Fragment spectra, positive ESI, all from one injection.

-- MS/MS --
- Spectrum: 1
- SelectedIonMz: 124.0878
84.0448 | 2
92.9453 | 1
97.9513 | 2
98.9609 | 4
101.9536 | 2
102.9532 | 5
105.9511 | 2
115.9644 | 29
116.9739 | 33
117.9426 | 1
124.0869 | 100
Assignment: Best ion formula, uncertain: C6H10N3+. RT = 12.6 min

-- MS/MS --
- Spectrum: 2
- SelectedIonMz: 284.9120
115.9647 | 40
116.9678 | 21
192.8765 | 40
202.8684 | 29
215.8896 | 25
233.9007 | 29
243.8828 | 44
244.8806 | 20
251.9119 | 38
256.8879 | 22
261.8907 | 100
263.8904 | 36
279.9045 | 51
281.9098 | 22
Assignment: Reads as inorganic or metal-containing ion. Estimated probability 0.65. RT = 12.9 min

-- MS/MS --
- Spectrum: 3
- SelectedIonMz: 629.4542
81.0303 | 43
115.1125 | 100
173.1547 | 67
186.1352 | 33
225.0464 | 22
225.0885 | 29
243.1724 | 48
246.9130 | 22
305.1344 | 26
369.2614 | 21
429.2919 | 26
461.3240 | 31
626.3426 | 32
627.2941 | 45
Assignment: By mass alone: 115.1125 C7H15O+. Formula: undetermined. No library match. RT = 12.7 min

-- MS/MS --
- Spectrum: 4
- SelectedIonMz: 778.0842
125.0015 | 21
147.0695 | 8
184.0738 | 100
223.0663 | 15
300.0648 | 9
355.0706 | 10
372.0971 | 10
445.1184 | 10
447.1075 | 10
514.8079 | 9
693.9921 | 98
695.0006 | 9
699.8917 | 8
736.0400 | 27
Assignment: Precursor loses C3H6 to 736.0400. Formula: undetermined. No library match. RT = 12.7 min

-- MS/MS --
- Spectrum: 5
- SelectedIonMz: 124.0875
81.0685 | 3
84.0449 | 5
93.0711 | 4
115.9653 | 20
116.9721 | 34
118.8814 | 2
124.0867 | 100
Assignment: Best ion formula, uncertain: C6H10N3+. RT = 12.5 min

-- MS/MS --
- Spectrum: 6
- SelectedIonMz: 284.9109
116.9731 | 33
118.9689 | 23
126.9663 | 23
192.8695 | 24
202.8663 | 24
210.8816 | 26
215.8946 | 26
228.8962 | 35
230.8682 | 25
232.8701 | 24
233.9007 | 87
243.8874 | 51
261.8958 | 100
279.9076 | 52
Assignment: Reads as inorganic or metal-containing ion. Estimated probability 0.65. RT = 12.9 min

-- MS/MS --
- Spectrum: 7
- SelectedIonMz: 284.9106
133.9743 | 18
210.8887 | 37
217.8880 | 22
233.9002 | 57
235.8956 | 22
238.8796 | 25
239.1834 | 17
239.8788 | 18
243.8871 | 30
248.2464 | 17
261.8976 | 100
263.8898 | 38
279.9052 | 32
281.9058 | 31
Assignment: Reads as inorganic or metal-containing ion. Estimated probability 0.65. RT = 12.6 min

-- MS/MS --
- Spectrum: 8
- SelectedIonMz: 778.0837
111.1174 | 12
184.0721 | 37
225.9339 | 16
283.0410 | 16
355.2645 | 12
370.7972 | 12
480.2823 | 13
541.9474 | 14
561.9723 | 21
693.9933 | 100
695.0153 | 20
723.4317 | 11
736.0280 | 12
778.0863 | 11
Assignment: By mass alone: 111.1174 C8H15+. Formula: undetermined. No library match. RT = 12.5 min

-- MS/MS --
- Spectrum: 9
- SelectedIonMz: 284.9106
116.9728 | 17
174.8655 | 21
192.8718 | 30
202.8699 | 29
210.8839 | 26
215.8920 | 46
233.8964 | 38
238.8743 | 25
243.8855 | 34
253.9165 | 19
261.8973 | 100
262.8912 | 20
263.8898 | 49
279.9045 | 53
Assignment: Reads as inorganic or metal-containing ion. Estimated probability 0.65. RT = 12.6 min

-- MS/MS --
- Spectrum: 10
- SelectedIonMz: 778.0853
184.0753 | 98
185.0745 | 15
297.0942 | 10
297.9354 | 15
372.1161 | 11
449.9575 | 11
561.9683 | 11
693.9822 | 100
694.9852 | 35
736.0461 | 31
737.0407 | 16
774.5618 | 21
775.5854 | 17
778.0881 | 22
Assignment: Formula: undetermined. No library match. RT = 12.8 min

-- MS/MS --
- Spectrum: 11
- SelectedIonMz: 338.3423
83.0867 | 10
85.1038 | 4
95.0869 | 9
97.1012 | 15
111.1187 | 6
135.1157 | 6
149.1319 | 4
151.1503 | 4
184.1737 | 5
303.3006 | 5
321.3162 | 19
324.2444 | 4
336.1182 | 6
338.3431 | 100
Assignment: Probably FA 22:1 amide, C22H43NO, as [M+H]+. RT = 12.5 min

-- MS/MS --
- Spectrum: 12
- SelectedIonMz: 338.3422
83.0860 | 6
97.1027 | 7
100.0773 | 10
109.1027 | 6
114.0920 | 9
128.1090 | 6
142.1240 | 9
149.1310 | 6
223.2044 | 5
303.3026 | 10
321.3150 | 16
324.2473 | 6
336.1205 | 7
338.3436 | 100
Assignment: Probably FA 22:1 amide, C22H43NO, as [M+H]+. RT = 12.5 min

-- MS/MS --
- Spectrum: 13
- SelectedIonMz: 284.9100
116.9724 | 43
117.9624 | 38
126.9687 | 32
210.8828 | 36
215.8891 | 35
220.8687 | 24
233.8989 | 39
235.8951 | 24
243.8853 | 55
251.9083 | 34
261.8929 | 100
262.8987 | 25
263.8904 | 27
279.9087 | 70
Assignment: Reads as inorganic or metal-containing ion. Estimated probability 0.65. RT = 12.7 min

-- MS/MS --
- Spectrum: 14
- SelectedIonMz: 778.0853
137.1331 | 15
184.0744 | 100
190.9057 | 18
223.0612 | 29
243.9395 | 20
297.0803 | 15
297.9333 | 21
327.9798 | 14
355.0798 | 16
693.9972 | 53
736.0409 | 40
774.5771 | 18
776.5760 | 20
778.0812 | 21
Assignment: Precursor loses C3H6 to 736.0409. By mass alone: 137.1331 C10H17+. Formula: undetermined. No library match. RT = 12.9 min

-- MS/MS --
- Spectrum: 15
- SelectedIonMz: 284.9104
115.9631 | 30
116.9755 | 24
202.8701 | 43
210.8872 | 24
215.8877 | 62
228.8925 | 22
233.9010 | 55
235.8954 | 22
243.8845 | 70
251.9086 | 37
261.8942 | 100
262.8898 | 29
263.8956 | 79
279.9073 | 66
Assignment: Reads as inorganic or metal-containing ion. Estimated probability 0.65. RT = 12.9 min

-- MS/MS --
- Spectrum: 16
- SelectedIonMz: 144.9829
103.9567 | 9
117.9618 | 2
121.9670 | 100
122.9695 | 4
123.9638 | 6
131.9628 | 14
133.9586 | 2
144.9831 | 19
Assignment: Reads as inorganic or metal-containing ion. A better scan would help confirm this. Estimated probability 0.74. RT = 12.7 min

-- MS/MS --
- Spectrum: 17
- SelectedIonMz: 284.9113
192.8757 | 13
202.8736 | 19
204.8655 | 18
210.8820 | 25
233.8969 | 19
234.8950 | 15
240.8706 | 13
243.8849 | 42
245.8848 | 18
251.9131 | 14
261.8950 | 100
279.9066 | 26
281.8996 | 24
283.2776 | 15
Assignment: Reads as inorganic or metal-containing ion. Estimated probability 0.65. RT = 12.9 min

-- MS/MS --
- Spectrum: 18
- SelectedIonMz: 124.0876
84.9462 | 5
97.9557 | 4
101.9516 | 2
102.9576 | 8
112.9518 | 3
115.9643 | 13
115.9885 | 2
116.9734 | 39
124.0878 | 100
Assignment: Likely formula C6H9N3 ([M+H]+, ion C6H10N3+). RT = 12.6 min

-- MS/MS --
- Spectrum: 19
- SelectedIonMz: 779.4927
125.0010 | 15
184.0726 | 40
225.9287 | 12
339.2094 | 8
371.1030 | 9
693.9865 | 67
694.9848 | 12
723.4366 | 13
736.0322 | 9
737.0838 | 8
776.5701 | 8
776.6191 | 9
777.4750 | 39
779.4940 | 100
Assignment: Precursor loses C4H8 to 723.4366. Formula: undetermined. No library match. RT = 12.5 min

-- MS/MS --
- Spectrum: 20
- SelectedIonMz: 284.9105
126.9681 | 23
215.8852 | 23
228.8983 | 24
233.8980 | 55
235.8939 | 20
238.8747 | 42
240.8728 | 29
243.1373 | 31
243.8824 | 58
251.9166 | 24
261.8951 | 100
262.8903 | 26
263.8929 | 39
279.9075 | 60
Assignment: Reads as inorganic or metal-containing ion. Estimated probability 0.65. RT = 12.8 min

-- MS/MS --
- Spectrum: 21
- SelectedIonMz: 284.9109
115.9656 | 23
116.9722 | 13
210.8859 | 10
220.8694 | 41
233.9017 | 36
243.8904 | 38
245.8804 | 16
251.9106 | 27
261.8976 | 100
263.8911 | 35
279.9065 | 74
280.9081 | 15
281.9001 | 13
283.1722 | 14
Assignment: Reads as inorganic or metal-containing ion. Estimated probability 0.65. RT = 12.9 min

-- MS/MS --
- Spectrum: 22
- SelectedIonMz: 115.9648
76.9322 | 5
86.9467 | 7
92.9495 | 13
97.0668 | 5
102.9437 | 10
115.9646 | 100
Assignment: Reads as inorganic or metal-containing ion. Estimated probability 0.65. RT = 12.8 min

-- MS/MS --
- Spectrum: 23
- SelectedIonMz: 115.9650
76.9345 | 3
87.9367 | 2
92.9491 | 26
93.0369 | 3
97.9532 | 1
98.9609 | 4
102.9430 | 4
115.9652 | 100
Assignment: Reads as inorganic or metal-containing ion. Estimated probability 0.80. RT = 12.8 min

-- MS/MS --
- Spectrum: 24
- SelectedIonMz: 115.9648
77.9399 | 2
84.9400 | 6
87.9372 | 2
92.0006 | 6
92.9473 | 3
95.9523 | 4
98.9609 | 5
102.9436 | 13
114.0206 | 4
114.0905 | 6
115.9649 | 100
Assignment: Reads as inorganic or metal-containing ion. Estimated probability 0.65. RT = 12.9 min

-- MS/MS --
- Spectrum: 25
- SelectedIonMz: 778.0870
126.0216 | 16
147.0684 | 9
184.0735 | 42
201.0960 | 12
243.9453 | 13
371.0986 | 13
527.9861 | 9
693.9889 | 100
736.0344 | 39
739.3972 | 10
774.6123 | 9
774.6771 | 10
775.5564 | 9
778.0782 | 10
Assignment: Formula: undetermined. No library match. RT = 12.6 min

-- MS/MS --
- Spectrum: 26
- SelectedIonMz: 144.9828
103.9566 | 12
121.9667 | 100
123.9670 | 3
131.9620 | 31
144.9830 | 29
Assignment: Reads as inorganic or metal-containing ion. Estimated probability 0.80. RT = 12.7 min

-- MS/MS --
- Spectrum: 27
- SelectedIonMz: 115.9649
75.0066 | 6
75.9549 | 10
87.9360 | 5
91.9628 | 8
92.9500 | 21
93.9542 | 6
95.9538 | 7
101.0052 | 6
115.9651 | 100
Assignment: Reads as inorganic or metal-containing ion. Estimated probability 0.65. RT = 12.9 min

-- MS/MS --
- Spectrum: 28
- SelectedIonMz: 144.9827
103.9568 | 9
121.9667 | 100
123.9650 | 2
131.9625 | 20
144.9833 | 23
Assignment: Reads as inorganic or metal-containing ion. Estimated probability 0.80. RT = 12.7 min

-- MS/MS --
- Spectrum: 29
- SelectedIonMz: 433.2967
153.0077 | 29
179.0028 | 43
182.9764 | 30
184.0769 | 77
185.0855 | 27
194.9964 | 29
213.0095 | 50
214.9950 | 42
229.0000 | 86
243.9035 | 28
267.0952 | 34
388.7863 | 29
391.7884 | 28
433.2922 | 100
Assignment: Formula: undetermined. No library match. RT = 12.6 min

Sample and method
Sample origin: Mus musculus
MS platform: maXis 4G
Preparation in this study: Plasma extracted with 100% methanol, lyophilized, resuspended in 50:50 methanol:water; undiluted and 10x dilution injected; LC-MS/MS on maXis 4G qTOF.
This injection: material: peripheral blood plasma; dose: undiluted; extract: methanol; setting: germ-free
Dataset: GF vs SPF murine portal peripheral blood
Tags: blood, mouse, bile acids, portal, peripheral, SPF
